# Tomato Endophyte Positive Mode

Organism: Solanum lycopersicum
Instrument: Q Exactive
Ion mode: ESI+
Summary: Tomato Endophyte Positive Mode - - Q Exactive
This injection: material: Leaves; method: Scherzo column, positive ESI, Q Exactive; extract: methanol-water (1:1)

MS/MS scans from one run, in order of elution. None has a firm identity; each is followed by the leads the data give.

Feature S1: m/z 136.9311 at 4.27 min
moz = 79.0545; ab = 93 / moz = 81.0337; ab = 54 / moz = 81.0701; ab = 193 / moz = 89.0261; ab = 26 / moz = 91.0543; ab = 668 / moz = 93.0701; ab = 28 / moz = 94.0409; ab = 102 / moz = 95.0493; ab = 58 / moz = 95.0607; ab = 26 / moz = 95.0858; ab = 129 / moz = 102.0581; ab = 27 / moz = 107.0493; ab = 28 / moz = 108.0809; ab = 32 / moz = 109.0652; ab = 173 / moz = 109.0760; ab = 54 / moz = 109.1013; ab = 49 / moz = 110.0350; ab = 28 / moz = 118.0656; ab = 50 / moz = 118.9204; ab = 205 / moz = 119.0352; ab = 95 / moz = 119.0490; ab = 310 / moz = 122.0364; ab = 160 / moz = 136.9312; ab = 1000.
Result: Precursor loses H2O to 118.9204. No formula scored well. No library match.

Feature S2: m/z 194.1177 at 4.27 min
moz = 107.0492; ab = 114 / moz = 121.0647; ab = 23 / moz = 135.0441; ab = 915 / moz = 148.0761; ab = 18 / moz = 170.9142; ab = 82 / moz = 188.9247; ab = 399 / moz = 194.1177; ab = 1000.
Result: Precursor loses C3H9N to 135.0441. Fragments: 135.0441 C8H7O2+, 107.0492 C7H7O+. Tentatively (4-carboxyphenyl)methyl-trimethylazanium, C[N+](C)(C)Cc1ccc(C(=O)O)cc1 (C11H16NO2, [M]+).
Ranked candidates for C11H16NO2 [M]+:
- (4-carboxyphenyl)methyl-trimethylazanium, C[N+](C)(C)Cc1ccc(C(=O)O)cc1 (53%)
- (3-carboxyphenyl)methyl-trimethylazanium, C[N+](C)(C)Cc1cccc(C(=O)O)c1 (3%)
- something else (44%)

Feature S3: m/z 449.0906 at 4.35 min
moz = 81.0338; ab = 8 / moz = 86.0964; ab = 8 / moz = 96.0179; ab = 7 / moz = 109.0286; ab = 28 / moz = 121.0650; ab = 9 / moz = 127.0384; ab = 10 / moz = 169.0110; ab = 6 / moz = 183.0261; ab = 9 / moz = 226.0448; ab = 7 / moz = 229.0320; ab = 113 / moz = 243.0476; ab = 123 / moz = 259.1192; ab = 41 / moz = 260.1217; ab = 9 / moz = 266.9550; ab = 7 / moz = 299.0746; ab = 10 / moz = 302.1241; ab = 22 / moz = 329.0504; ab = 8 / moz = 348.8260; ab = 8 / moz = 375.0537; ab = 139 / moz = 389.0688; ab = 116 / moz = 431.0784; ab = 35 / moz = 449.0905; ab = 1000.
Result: Precursor loses C2H4O2 to 389.0688. Main product ions: 375.0537 C12H16NaO12+, 243.0476 C8H12NaO7+. Ion formula probably C15H22NaO14+.

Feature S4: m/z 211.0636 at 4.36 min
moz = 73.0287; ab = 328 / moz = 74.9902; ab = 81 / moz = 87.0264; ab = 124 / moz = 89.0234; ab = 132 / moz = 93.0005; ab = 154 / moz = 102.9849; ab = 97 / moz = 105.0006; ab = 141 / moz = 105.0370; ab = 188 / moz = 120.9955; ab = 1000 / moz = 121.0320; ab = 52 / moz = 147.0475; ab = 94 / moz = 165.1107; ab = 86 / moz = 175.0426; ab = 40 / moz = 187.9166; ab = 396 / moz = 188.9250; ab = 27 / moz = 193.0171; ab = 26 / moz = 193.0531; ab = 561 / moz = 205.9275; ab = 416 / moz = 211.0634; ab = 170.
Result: Precursor loses H2O to 193.0531. Assigned ions: 193.0531 C7H13O4S+, 120.9955 C3H5O3S+, 73.0287 C3H5O2+. Likely formula C7H14O5S ([M+H]+, ion C7H15O5S+).

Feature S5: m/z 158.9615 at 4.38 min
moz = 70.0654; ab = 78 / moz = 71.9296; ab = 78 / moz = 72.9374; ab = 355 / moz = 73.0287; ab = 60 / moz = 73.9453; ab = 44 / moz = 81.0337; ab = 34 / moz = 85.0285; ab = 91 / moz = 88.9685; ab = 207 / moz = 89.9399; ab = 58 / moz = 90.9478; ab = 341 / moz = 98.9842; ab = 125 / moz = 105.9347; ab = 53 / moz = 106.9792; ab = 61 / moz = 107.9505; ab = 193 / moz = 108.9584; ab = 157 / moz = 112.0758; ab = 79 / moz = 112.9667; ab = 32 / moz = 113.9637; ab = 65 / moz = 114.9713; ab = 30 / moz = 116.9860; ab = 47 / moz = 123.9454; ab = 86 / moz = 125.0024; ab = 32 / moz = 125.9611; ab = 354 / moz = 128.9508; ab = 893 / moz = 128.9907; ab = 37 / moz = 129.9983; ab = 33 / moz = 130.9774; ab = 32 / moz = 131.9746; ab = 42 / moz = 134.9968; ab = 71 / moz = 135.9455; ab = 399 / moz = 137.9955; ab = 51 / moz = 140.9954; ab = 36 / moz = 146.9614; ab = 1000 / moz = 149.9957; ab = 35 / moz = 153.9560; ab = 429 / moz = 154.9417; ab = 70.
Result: Likely inorganic or metal-containing ion.

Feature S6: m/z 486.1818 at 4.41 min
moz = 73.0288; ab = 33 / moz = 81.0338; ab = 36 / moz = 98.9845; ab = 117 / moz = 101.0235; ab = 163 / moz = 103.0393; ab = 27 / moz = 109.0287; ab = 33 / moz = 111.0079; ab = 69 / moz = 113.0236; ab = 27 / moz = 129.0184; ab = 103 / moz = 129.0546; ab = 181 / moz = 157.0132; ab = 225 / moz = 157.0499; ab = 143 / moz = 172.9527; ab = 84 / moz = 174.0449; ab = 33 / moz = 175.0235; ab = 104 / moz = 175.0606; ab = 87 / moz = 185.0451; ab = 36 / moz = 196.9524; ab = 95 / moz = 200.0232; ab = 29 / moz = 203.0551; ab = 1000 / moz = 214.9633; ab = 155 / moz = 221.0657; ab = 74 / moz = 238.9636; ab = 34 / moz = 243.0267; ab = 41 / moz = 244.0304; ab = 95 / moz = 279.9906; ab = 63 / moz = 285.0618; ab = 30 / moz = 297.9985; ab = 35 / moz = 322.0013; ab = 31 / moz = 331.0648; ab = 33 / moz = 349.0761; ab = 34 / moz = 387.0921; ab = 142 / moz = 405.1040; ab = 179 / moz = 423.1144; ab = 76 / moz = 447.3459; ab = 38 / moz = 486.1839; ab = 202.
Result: Main product ions: 405.1040 C16H21O12+, 203.0551 C8H11O6+, 157.0499 C7H9O4+, 157.0132 C6H5O5+, 129.0546 C6H9O3+, 101.0235 C4H5O3+. Likely formula C18H28O14 ([M+NH4]+, ion C18H32NO14+).

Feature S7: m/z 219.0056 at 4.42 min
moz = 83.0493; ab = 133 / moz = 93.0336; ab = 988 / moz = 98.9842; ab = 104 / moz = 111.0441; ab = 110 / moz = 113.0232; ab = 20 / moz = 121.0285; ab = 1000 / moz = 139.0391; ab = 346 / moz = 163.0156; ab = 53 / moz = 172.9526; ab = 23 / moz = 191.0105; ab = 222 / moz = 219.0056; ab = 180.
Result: Precursor loses CO to 191.0105, HPO3 to 139.0391, H3PO4 to 121.0285. Peaks explained: 191.0105 C6H8O5P+, 139.0391 C7H7O3+, 121.0285 C7H5O2+, 111.0441 C6H7O2+, 93.0336 C6H5O+, 83.0493 C5H7O+. Likely formula C7H7O6P ([M+H]+, ion C7H8O6P+).

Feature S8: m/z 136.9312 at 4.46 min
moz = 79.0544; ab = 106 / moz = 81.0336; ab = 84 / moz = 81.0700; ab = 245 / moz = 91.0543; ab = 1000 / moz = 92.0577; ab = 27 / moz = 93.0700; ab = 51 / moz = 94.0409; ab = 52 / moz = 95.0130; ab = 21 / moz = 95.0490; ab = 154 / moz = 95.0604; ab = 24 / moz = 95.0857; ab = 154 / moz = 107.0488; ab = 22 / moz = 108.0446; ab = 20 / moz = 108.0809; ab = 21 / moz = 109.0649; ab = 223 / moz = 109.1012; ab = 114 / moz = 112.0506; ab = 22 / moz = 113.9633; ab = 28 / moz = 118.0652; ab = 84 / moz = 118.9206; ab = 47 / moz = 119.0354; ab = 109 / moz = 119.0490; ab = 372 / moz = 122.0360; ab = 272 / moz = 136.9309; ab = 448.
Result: No formula scored well. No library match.

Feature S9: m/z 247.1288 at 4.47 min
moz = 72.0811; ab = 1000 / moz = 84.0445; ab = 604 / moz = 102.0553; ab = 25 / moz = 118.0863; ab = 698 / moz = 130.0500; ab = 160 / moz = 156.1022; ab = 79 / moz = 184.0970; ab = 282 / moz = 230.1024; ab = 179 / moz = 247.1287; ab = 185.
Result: Precursor loses NH3 to 230.1024, C5H7NO3 to 118.0863. [M+H]+ of C10H18N2O5, probably gamma-glutamylvaline, CC(C)C(NC(=O)CCC(N)C(=O)O)C(=O)O. Class: Carboxylic acids and derivatives.
Ranked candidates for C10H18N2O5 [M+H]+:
- gamma-glutamylvaline, CC(C)C(NC(=O)CCC(N)C(=O)O)C(=O)O (71%)
- 2-amino-5-[[(1S)-1-carboxybutyl]amino]-5-oxopentanoic acid, CCCC(NC(=O)CCC(N)C(=O)O)C(=O)O (4%)
- something else (25%)

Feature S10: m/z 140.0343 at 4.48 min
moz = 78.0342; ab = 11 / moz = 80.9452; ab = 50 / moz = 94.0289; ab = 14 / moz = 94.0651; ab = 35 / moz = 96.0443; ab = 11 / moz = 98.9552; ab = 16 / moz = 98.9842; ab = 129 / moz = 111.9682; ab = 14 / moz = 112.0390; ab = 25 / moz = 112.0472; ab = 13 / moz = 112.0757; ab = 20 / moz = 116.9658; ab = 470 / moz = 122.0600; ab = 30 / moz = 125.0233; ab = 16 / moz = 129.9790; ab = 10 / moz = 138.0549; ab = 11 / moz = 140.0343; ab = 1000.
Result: Ion formula probably C6H6NO3+.

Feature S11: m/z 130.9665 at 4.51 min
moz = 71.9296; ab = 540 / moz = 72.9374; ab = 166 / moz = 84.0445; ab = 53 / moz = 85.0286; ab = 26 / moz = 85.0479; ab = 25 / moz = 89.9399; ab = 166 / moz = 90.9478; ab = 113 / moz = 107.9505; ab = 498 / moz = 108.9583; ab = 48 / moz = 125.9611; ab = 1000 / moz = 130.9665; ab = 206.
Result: Likely inorganic or metal-containing ion.

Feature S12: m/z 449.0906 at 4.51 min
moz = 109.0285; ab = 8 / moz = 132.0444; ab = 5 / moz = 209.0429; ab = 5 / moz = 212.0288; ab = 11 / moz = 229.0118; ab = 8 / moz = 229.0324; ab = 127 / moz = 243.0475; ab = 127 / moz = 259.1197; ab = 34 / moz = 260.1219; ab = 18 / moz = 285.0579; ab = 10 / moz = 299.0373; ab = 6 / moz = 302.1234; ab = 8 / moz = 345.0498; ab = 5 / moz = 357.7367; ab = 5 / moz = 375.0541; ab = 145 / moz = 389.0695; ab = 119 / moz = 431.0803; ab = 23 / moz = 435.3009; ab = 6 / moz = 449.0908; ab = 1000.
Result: Precursor loses H2O to 431.0803, C2H4O2 to 389.0695. Likely formula C15H22O14 ([M+Na]+, ion C15H22NaO14+). This scan alone may not settle the call.

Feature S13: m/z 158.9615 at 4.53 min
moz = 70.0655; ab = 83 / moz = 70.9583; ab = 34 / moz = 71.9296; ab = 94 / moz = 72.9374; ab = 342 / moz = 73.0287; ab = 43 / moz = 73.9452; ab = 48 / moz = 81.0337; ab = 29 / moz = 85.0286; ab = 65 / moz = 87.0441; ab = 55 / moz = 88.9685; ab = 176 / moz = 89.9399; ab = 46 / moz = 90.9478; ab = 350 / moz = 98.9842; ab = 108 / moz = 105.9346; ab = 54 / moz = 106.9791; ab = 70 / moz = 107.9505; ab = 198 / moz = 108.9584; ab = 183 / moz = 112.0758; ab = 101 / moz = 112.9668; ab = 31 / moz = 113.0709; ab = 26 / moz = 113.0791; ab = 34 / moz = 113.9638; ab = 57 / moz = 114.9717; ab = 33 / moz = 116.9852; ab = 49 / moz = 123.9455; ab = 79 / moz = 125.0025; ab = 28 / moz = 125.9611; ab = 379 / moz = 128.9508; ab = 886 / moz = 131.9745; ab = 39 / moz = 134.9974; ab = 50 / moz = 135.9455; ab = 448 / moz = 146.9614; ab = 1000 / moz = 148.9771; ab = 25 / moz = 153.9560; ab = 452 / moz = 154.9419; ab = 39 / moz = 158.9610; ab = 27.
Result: Likely inorganic or metal-containing ion.

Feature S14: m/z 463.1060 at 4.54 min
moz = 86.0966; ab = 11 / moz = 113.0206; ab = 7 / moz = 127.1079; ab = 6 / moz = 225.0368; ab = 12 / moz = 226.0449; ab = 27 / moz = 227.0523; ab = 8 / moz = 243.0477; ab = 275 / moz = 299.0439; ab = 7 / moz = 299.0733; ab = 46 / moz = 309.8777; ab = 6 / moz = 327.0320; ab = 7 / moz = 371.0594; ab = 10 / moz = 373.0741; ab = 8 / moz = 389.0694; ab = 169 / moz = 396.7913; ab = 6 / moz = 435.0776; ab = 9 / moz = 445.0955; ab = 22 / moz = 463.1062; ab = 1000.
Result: Main product ions: 389.0694 C13H18NaO12+, 243.0477 C8H12NaO7+. Ion formula probably C16H24NaO14+.

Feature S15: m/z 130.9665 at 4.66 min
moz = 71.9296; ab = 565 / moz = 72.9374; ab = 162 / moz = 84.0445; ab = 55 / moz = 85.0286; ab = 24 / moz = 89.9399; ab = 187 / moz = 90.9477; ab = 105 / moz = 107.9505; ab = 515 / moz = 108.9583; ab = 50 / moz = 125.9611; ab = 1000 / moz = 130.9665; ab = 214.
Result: Likely inorganic or metal-containing ion.

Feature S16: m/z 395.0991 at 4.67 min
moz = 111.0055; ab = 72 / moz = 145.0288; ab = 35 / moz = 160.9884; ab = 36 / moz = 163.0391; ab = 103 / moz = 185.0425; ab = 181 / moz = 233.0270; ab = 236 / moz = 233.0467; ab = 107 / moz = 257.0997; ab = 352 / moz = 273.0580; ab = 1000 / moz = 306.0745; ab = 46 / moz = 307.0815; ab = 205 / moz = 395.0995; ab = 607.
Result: Precursor loses C6H10O5 to 233.0467. Fragments: 307.0815 C10H20NaO7S+, 273.0580 C9H14NaO8+, 257.0997 C10H18NaO6+, 233.0270 C6H10NaO8+. Likely formula C13H24O10S ([M+Na]+, ion C13H24NaO10S+).
